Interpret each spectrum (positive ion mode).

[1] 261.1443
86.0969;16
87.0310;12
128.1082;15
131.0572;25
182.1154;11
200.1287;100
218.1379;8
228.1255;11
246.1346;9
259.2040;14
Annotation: Ion formula probably C11H21N2O5+. It comes off at 0.4 min.
Annotated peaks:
  m/z 218.1379 C10H20NO4+ (loss of HNCO)
  m/z 200.1287 C10H18NO3+ (loss of CH3NO2)
  m/z 86.0969 C5H12N+ (loss of C6H9NO5)

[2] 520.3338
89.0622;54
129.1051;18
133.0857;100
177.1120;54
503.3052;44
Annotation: [M+NH4]+ of C22H46O12, probably undecaethylene glycol, OCCOCCOCCOCCOCCOCCOCCOCCOCCOCCOCCO. It comes off at 3.2 min.
Candidates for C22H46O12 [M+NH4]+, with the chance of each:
  85% undecaethylene glycol, OCCOCCOCCOCCOCCOCCOCCOCCOCCOCCOCCO
  15% other
Annotated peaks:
  m/z 503.3052 C22H47O12+ (loss of NH3)
  m/z 177.1120 C8H17O4+ (*CCOCCOCCOCCO)
  m/z 133.0857 C6H13O3+ (*CCOCCOCCO)

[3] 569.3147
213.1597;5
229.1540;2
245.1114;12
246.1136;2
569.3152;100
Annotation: Ion formula probably C24H50NaO13+. This ion alone may not settle the call. It comes off at 3.3 min.

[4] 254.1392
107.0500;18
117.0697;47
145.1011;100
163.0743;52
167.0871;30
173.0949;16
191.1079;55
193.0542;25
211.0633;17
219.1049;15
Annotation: The ion is C13H20NO4+. This scan alone may not settle the call. It comes off at 4.1 min.

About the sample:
Sample origin: Homo sapiens
Acquired on: impact
Study design: Fecal samples from patients with Crohn's disease or ulcerative colitis who underwent surgery (ileocolonic resection or colectomy) were profiled by untargeted LC-MS/MS. The design allows comparison of the two inflammatory bowel disease groups.
Treatment: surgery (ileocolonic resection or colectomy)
Material: feces
Clinical group: ulcerative colitis
Data set: SEED Grants - IBD Fecal
